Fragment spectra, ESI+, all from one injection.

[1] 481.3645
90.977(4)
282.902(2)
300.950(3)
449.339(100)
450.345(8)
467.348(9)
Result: Formula candidates: C27H49N2O5+, score 0.43. Mass differences fit CH4O to 449.339. The spectrum may be mixed. Observed at 486 s. Energy setting: 40.

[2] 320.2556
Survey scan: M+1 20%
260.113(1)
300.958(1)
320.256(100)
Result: Composition C18H35NNaO2+; not identified further. Another ion of the same compound would help confirm this. Observed at 487 s. Energy setting: 40.

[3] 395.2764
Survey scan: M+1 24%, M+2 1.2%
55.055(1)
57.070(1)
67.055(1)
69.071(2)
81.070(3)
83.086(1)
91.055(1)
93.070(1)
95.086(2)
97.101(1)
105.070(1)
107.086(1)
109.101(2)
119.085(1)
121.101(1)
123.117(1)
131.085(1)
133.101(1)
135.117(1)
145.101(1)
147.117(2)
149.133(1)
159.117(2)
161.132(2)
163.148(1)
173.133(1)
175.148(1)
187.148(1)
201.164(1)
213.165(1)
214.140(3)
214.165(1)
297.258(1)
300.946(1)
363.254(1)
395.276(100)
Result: By mass alone: 173.133 C13H17+, 163.148 C12H19+, 161.132 C12H17+, 159.117 C12H15+, 149.133 C11H17+, 147.117 C11H15+, 145.101 C11H13+, 135.117 C10H15+, 133.101 C10H13+, 131.085 C10H11+, 123.117 C9H15+, 121.101 C9H13+, 119.085 C9H11+, 109.101 C8H13+, 107.086 C8H11+, 105.070 C8H9+, 97.101 C7H13+, 95.086 C7H11+, 93.070 C7H9+, 91.055 C7H7+, 83.086 C6H11+, 81.070 C6H9+, 69.071 C5H9+, 67.055 C5H7+, 57.070 C4H9+, 55.055 C4H7+. Observed at 487 s. Energy setting: 40.

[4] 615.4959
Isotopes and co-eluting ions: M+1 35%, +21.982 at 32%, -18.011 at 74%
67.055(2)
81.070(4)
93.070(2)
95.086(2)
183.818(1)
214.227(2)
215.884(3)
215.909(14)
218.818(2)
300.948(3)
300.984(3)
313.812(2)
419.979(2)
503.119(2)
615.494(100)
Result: By mass alone: 95.086 C7H11+, 93.070 C7H9+, 81.070 C6H9+, 67.055 C5H7+. Observed at 487 s. Energy setting: 40.

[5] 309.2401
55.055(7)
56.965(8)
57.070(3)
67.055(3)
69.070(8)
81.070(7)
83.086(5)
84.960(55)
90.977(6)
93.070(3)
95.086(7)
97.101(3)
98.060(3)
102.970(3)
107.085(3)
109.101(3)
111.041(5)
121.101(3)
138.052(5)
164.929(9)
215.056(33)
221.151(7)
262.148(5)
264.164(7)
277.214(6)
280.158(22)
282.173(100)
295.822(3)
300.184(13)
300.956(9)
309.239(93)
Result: Best ion formula, uncertain: C17H34NaO3+. The spectrum may be mixed. Observed at 487 s. Energy setting: 40.

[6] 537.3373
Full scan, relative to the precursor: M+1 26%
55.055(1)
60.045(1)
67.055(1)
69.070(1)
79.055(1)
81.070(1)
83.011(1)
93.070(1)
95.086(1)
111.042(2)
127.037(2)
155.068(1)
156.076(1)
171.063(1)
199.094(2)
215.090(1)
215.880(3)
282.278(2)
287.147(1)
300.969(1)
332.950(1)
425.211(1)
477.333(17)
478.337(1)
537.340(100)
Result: Best ion formula, uncertain: C28H50NaO8+. This scan alone may not settle the call. Observed at 487 s. Energy setting: 40.

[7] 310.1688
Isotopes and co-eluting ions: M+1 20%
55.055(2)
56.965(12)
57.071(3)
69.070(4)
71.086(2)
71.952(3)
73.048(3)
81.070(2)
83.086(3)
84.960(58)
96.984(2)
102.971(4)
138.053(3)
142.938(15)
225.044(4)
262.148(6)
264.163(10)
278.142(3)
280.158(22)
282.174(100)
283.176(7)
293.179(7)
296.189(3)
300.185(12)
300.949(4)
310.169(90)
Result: Mass differences fit CO to 282.174, CH2O to 280.158. Observed at 487 s. Energy setting: 40.

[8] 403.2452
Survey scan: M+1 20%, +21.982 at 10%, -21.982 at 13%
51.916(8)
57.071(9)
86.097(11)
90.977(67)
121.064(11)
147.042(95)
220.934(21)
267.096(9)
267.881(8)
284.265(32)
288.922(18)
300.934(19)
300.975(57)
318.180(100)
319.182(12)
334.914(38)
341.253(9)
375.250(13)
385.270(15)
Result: Mass differences fit CO to 375.250. By mass alone: 86.097 C5H12N+, 57.071 C4H9+. Observed at 487 s. Energy setting: 40.

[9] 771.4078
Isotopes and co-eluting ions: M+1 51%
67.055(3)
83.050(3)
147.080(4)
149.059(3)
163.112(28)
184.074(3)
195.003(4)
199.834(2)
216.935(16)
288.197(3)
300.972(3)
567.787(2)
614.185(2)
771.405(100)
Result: By mass alone: 83.050 C5H7O+, 67.055 C5H7+. Observed at 488 s. Energy setting: 40.

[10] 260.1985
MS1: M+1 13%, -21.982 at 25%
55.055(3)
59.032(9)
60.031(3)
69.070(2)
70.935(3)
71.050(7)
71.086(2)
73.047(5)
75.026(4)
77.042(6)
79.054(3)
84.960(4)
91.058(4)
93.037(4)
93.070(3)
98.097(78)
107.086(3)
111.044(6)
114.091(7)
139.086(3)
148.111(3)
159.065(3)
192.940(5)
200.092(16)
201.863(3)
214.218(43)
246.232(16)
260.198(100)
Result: By mass alone: 98.097 C6H12N+, 71.050 C4H7O+. Observed at 488 s. Energy setting: 40.

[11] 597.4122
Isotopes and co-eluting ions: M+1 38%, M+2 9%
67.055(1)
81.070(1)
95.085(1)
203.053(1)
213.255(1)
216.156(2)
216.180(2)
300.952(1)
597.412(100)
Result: Composition C35H58NaO6+; not identified further. This scan alone may not settle the call. Observed at 488 s. Energy setting: 40.

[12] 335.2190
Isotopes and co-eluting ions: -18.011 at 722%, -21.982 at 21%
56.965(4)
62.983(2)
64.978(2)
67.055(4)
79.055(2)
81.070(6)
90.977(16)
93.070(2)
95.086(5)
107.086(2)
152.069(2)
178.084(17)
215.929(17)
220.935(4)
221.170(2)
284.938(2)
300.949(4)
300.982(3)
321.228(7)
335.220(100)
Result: By mass alone: 107.086 C8H11+, 95.086 C7H11+, 93.070 C7H9+, 81.070 C6H9+, 79.055 C6H7+, 67.055 C5H7+. Observed at 489 s. Energy setting: 40.

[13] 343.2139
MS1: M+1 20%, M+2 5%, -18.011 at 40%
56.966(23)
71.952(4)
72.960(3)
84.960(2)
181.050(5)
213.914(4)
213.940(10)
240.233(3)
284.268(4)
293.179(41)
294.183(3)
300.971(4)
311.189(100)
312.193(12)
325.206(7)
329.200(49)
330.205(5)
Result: Formula candidates: C17H32N2O3P+, score 0.15. Mass differences fit CH4O to 311.189. Observed at 489 s. Energy setting: 40.

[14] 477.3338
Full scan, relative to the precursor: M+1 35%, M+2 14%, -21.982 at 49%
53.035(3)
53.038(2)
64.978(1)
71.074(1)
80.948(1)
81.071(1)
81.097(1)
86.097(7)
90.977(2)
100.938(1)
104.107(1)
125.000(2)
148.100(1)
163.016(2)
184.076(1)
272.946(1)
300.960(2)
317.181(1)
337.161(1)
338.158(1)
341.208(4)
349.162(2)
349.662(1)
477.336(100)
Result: By mass alone: 104.107 C5H14NO+, 86.097 C5H12N+, 81.071 C6H9+, 53.038 C4H5+. Observed at 489 s. Energy setting: 40.

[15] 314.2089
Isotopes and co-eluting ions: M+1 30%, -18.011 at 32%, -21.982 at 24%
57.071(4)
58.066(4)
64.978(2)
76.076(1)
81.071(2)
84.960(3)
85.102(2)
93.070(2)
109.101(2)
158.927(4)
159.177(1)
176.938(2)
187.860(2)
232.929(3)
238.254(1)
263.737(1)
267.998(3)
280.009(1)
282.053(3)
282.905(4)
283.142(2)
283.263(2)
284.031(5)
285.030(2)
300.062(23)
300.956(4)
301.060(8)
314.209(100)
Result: By mass alone: 109.101 C8H13+, 93.070 C7H9+, 85.102 C6H13+, 81.071 C6H9+, 76.076 C3H10NO+, 58.066 C3H8N+, 57.071 C4H9+. Observed at 490 s. Energy setting: 40.

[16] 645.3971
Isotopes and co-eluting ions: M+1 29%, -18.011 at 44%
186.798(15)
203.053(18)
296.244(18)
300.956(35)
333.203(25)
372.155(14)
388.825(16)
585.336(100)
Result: Best ion formula, uncertain: C35H58NaO9+. This scan alone may not settle the call. Observed at 490 s. Energy setting: 40.

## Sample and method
Organism: Triticum aestivum
Mass spectrometer: Thermo Q Exactive HF-X Orbitrap
Material: grain
Extract: 80% methanol
Method: positive polarity, C18
Strain: Zhengmai 7698
Run details: sample source: wheat grains; chromatography: Reversed phase; Thermo Hypersil GOLD C18 (100 x 2.1mm, 1.9um)
Dataset: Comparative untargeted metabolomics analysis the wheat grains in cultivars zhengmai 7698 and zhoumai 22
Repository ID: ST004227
